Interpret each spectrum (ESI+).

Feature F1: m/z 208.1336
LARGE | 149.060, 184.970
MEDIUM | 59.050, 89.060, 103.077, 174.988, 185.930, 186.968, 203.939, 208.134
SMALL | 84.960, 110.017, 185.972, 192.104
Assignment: Tentative composition C12H18NO2+. Much of the strong signal is not assigned to this ion. Retention 1.4 min.

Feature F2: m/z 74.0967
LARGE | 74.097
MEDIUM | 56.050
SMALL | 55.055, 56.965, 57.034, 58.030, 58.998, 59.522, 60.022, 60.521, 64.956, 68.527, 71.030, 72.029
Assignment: Tentative composition C4H12N+. Retention 1.4 min.

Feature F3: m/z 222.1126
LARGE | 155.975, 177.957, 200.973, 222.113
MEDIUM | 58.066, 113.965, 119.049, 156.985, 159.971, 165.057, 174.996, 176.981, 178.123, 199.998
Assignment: Ion formula C12H16NO3+; adduct and structure open. This scan alone may not settle the call. Much of the strong signal is not assigned to this ion. Retention 1.5 min.

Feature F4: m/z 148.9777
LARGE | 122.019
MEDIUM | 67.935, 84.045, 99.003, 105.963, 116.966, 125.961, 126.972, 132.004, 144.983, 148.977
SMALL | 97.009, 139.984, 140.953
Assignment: Likely inorganic or metal-containing ion. Retention 1.5 min.

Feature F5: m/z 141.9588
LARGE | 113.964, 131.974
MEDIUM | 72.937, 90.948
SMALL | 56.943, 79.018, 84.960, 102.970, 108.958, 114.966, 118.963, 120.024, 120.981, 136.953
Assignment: Likely inorganic or metal-containing ion. Retention 1.5 min.

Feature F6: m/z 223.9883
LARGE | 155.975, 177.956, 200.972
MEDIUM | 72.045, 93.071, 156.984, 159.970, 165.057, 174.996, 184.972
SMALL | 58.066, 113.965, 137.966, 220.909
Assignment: Likely inorganic or metal-containing ion. Retention 1.5 min.

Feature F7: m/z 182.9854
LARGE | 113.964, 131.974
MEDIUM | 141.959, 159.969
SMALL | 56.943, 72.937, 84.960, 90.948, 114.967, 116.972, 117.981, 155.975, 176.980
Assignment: Likely inorganic or metal-containing ion. Retention 1.5 min.

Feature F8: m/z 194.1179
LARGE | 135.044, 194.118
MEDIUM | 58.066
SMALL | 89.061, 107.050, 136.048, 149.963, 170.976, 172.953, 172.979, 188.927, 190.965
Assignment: Ion formula C11H16NO2+; adduct and structure open. This scan alone may not settle the call. Retention 1.6 min.
Annotated peaks: 194.118 C11H16NO2+ (precursor); 135.044 C8H7O2+ loss of C3H9N; 58.066 C3H8N+

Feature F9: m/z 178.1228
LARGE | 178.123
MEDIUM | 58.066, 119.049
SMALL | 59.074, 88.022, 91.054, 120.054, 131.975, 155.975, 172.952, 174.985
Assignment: Ion formula C11H16NO+; adduct and structure open. This scan alone may not settle the call. Retention 1.6 min.
Annotated peaks: 178.123 C11H16NO+ (precursor); 119.049 C8H7O+ loss of C3H9N; 91.054 C7H7+ loss of C4H9NO; 58.066 C3H8N+
Possible structures for C11H16NO [M]+ (probability): (2-formylphenyl)methyl-trimethylazanium, C[N+](C)(C)Cc1ccccc1C=O, p=0.25; (3-formylphenyl)methyl-trimethylazanium, C[N+](C)(C)Cc1cccc(C=O)c1, p=0.20; trimethyl(phenacyl)azanium, C[N+](C)(C)CC(=O)c1ccccc1, p=0.09; other, p=0.46

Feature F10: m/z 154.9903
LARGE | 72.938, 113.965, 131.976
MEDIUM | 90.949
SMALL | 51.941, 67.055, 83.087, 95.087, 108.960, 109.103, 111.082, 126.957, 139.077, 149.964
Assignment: Likely inorganic or metal-containing ion. Retention 1.6 min.

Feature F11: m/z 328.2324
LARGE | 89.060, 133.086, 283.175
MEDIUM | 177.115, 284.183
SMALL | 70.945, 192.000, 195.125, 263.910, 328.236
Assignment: Tentative composition C14H34NO7+. Likely class: Organooxygen compounds. Retention 1.6 min.
Annotated peaks: 328.236 C14H34NO7+ (precursor); 283.175 C12H27O7+ loss of C2H7N; 177.115 C11H15NO+•; 133.086 C6H13O3+; 89.060 C4H9O2+

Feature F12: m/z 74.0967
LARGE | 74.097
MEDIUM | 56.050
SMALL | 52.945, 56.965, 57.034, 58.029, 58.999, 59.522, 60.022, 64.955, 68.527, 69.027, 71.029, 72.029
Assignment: Tentative composition C4H12N+. Retention 1.6 min.

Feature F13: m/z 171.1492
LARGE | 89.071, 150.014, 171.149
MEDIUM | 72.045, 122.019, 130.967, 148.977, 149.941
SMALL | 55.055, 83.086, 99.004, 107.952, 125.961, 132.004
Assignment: Tentative composition C9H19N2O+. This scan alone may not settle the call. Retention 1.6 min.

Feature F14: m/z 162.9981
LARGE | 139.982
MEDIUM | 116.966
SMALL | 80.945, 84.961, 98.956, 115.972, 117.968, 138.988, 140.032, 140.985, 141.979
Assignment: Likely inorganic or metal-containing ion. Retention 1.6 min.

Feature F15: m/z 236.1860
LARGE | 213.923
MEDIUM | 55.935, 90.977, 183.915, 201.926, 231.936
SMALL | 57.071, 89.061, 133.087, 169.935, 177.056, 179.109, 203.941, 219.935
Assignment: By mass alone: 89.061 C4H9O2+, 57.071 C4H9+. Retention 1.7 min.

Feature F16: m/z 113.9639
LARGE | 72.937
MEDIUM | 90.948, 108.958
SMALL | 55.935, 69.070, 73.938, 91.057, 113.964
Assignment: Probably not a sample metabolite as such: iron adduct ion, FeC2H4NO+. Retention 1.7 min.

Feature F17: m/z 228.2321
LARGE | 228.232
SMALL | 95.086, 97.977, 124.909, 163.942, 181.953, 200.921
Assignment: Tentative composition C14H30NO+. This scan alone may not settle the call. Retention 1.7 min.

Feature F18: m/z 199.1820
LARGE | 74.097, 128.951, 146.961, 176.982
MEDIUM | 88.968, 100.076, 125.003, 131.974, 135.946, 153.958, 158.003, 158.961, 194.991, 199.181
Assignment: C11H23N2O+; most likely C11H22N2O as [M+H]+. No structure assigned. Much of the strong signal is not assigned to this ion. Retention 1.7 min.

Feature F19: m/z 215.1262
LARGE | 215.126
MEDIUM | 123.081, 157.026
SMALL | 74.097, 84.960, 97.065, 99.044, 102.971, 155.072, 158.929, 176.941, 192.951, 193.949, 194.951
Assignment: By mass alone: 99.044 C5H7O2+, 74.097 C4H12N+. Retention 1.7 min.

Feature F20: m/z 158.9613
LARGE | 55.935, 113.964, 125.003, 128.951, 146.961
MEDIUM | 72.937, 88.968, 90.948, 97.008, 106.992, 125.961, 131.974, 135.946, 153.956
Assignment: Likely inorganic or metal-containing ion. Retention 1.7 min.

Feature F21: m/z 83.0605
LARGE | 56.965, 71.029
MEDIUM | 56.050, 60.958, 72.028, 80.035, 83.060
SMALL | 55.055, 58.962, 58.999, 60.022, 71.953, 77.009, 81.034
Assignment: Tentative composition C4H7N2+. This spectrum alone may not be enough to confirm it. Much of the strong signal is not assigned to this ion. Retention 1.8 min.

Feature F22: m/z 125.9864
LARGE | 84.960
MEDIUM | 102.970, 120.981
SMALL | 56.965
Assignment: Probably not a sample metabolite as such: calcium adduct ion, CaC3H4NO2+. Retention 1.8 min.

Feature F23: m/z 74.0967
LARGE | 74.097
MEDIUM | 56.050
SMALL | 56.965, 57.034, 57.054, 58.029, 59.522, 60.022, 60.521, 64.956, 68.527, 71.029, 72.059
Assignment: Tentative composition C4H12N+. Retention 1.8 min.

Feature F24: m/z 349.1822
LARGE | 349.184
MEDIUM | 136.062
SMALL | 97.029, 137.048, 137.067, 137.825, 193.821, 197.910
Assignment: Ion formula C14H30NaO8+; adduct and structure open. Another ion of the same compound would help confirm this. Retention 1.8 min.

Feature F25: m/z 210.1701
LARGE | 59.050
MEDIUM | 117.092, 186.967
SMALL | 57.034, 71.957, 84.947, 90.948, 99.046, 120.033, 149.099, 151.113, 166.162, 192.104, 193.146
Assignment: C9H24NO4+; most likely C9H20O4 as [M+NH4]+. No structure assigned. Likely class: Organooxygen compounds. This scan alone may not settle the call. Retention 1.8 min.
Annotated peaks: 59.050 C3H7O+; 57.034 C3H5O+
Possible structures for C9H20O4 [M+NH4]+ (probability): 2-[2-(2-hydroxypropoxy)propoxy]propan-1-ol, CC(O)COC(C)COC(C)CO, p=0.19; other, p=0.81

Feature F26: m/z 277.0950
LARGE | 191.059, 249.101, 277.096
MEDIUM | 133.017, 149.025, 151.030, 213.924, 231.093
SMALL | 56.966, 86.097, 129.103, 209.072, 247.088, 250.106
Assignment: Probably not a sample metabolite as such: calcium adduct ion, CaC10H21O6+. Retention 1.9 min.

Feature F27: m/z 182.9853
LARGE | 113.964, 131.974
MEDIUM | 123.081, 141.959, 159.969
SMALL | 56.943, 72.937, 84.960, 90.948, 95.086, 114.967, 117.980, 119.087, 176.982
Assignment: Likely inorganic or metal-containing ion. Retention 1.9 min.

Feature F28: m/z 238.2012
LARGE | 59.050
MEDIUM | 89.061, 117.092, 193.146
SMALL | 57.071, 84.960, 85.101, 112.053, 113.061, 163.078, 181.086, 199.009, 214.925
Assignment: C11H28NO4+; most likely C11H24O4 as [M+NH4]+. No structure assigned. Likely class: Organooxygen compounds. This scan alone may not settle the call. Retention 1.9 min.
Annotated peaks: 89.061 C4H9O2+; 85.101 C6H13+; 59.050 C3H7O+; 57.071 C4H9+

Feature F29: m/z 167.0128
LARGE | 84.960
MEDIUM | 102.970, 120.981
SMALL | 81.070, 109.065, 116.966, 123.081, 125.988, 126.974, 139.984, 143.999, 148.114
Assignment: Likely inorganic or metal-containing ion. Retention 1.9 min.

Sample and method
Sample origin: Mus musculus
Acquired on: Q-Exactive
Preparation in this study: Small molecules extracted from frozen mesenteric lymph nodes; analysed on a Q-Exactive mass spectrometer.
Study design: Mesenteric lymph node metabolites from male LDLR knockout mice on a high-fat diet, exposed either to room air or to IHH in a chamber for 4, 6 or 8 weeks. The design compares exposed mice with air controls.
Sample: treatment: IHH exposure in chamber; material: mesenteric lymph node; latitude and longitude as deposited: 32.84 N, 117.26 W; genotype: LDLR knockout; medium: high-fat diet; time: 6 weeks
Title: Mouse Mesenteric Lymph Node Metabolites
Keywords: Mouse, Lymph Node
MassIVE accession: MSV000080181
